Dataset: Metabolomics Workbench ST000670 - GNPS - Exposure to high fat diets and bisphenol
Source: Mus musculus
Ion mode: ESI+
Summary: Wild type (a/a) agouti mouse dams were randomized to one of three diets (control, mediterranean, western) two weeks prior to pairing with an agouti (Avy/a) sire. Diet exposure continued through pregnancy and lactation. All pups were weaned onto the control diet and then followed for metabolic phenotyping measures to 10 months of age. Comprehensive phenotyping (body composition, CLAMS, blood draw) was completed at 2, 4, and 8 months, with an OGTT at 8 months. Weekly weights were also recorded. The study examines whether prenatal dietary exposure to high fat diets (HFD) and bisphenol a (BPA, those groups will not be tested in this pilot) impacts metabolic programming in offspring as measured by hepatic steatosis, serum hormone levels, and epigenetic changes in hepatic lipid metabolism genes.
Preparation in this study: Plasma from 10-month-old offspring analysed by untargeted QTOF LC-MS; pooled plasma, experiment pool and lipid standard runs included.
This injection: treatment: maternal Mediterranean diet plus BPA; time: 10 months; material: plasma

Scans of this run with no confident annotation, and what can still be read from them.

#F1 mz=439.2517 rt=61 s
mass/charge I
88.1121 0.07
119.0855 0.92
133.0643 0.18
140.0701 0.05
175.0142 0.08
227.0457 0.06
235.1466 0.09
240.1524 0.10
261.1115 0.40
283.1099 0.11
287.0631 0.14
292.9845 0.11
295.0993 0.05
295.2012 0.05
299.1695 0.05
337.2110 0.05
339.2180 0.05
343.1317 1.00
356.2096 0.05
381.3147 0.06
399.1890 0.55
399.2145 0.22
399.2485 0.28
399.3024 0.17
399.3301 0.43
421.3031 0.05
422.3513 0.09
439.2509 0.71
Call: Low-mass fragments fit 119.0855 C9H11+, 88.1121 C5H14N+.

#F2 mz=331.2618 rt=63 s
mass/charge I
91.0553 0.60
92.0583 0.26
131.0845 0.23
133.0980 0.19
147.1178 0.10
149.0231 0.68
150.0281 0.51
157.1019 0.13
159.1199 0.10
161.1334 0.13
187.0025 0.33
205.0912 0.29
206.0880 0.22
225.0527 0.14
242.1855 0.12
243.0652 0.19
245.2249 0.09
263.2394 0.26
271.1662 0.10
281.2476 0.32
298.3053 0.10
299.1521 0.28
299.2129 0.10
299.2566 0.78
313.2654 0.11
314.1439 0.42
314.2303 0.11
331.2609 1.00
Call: Low-mass fragments fit 161.1334 C12H17+, 157.1019 C12H13+, 147.1178 C11H15+, 91.0553 C7H7+. Commonly read as 91.0553 (benzyl or tropylium), though other structures fit.

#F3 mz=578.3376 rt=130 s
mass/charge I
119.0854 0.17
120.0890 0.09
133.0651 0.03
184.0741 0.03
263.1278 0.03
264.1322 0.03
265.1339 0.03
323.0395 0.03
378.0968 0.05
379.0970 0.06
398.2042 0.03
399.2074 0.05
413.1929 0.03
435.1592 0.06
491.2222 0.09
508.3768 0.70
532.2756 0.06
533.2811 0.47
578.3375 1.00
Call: Mass differences fit C2H7N to 533.2811. Low-mass fragments fit 119.0854 C9H11+.

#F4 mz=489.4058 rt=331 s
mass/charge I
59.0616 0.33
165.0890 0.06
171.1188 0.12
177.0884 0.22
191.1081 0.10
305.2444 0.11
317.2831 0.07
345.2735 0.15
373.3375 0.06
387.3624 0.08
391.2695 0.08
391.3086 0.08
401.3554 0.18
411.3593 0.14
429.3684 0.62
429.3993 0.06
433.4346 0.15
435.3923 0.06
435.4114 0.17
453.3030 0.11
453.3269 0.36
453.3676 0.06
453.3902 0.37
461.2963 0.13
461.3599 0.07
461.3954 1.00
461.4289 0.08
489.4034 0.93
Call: Mass differences fit C6H6 to 411.3593. Low-mass fragments fit 59.0616 C2H7N2+.

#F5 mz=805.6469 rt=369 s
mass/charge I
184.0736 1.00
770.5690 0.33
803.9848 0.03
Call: Likely the lipid PC 36:1 (C44H86NO8P, [M+NH4]+). (p = 0.78).
Peaks: m/z 184.0736 C5H15NO4P+

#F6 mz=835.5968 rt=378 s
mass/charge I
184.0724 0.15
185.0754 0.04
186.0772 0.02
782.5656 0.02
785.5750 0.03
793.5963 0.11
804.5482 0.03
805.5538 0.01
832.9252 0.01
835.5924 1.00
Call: Ion formula probably C47H84N2O8P+. (p = 0.61).
Peaks: m/z 835.5924 C47H84N2O8P+ (precursor); m/z 793.5963 C46H84NO7P+•; m/z 782.5656 C44H81NO8P+; m/z 184.0724 C5H15NO4P+

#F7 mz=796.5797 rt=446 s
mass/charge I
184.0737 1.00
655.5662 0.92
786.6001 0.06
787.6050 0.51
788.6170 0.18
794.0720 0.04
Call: Ion formula probably C43H84NNaO8P+. (p = 0.51).
Peaks: m/z 655.5662 C41H76NaO4+

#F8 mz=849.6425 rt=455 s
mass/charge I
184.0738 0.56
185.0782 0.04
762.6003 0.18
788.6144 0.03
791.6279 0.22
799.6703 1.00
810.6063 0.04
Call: Ion formula probably C46H91NO10P+. What was isolated is the M+1 isotope of that ion.

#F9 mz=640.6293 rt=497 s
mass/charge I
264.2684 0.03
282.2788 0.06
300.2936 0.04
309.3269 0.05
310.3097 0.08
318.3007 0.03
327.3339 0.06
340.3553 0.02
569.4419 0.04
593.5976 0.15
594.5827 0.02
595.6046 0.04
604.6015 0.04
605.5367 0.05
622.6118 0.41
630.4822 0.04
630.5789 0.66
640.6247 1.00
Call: Ion formula C40H82NO4+; adduct and structure open. This scan alone may not settle the call.

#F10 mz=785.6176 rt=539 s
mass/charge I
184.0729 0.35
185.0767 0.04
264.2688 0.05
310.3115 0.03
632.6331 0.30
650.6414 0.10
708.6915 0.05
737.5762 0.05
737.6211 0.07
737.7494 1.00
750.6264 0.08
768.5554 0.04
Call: Ion formula probably C44H86N2O7P+.

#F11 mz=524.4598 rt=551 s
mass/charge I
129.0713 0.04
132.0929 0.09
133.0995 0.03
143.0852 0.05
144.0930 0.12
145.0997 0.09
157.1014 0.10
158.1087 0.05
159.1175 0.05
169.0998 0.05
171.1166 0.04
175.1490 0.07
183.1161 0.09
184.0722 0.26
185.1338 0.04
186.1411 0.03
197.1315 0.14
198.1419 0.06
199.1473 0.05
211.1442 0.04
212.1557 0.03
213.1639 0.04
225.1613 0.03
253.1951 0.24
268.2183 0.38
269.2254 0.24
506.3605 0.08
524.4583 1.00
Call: Low-mass fragments fit 171.1166 C13H15+, 159.1175 C12H15+, 157.1014 C12H13+, 143.0852 C11H11+.

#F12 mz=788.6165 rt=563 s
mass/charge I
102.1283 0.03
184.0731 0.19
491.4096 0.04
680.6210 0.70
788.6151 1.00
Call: Likely formula C44H86NO8P ([M+H]+, ion C44H87NO8P+). Likely class: Glycerophospholipids. (p = 0.81).
Peaks: m/z 788.6151 C44H87NO8P+ (precursor); m/z 680.6210 C42H82NO5+; m/z 491.4096 C31H55O4+; m/z 184.0731 C5H15NO4P+; m/z 102.1283 C6H16N+

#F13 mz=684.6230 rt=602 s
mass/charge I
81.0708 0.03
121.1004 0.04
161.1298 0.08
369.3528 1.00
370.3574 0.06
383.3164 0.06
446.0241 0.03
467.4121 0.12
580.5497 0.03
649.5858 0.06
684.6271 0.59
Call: Likely formula C45H78O3 ([M+NH4]+, ion C45H82NO3+). (p = 0.87).
Peaks: m/z 684.6271 C45H82NO3+ (precursor); m/z 467.4121 C32H53NO+•; m/z 369.3528 C27H45+

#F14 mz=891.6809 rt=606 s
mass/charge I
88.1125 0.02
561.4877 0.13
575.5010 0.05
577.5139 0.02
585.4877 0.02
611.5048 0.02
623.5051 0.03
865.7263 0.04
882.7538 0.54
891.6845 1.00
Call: Ion formula probably C55H96KO6+. Another ion of the same compound would help confirm this.

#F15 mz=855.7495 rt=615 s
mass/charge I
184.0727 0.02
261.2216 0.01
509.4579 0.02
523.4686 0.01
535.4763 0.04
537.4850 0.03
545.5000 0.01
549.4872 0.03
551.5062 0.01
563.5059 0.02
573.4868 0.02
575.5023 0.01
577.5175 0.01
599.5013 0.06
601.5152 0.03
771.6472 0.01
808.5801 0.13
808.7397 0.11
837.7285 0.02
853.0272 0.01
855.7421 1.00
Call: Ion formula probably C55H99O6+. (p = 0.77).
Peaks: m/z 855.7421 C55H99O6+ (precursor); m/z 837.7285 C55H97O5+; m/z 771.6472 C49H87O6+; m/z 601.5152 C39H69O4+; m/z 599.5013 C39H67O4+; m/z 577.5175 C37H69O4+; m/z 575.5023 C37H67O4+; m/z 573.4868 C37H65O4+; m/z 563.5059 C36H67O4+; m/z 551.5062 C35H67O4+; m/z 549.4872 C35H65O4+; m/z 537.4850 C34H65O4+; m/z 535.4763 C34H63O4+; m/z 509.4579 C32H61O4+; m/z 261.2216 C18H29O+; m/z 184.0727 C9H12O4+•

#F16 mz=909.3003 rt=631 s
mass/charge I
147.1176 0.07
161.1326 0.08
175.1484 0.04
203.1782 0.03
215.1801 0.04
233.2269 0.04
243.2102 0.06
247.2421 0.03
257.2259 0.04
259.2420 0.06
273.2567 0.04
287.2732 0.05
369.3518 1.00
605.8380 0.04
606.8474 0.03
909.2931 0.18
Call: Low-mass fragments fit 161.1326 C12H17+, 147.1176 C11H15+.

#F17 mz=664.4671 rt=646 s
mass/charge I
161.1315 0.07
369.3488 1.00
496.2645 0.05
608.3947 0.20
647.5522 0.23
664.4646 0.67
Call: Ranked ion formulas (unconfirmed): C40H62N3O5+, score 0.11.

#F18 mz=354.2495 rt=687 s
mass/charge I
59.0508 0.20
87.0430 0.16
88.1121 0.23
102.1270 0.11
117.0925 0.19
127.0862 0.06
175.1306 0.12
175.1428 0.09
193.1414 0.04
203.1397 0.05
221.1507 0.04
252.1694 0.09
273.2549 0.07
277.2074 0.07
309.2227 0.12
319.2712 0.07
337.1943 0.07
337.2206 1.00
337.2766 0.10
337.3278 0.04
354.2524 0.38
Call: Ion formula probably C16H36NO7+. The call may need more than this one scan. (p = 0.64).
Peaks: m/z 354.2524 C16H36NO7+ (precursor); m/z 337.2206 C16H33O7+; m/z 87.0430 C4H7O2+

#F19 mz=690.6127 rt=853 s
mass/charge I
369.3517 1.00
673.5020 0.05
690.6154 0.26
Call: Likely the lipid CE 20:4 (C47H76O2, [M+NH4]+). (p = 0.83).
Peaks: m/z 690.6154 C47H80NO2+ (precursor); m/z 369.3517 C27H45+

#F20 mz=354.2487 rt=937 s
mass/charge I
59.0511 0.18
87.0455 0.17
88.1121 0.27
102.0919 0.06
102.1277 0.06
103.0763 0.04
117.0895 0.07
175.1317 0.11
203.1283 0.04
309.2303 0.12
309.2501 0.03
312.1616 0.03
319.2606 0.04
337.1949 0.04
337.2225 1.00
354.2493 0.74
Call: Ion formula probably C16H36NO7+. The call may need more than this one scan. (p = 0.54).
Peaks: m/z 354.2493 C16H36NO7+ (precursor); m/z 337.2225 C16H33O7+; m/z 175.1317 C9H19O3+; m/z 103.0763 C5H11O2+

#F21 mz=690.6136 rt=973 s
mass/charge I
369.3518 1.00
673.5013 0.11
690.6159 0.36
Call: Ion formula probably C47H80NO2+. Likely class: Steroids and steroid derivatives. (p = 0.83).
Peaks: m/z 690.6159 C47H80NO2+ (precursor); m/z 369.3518 C27H45+
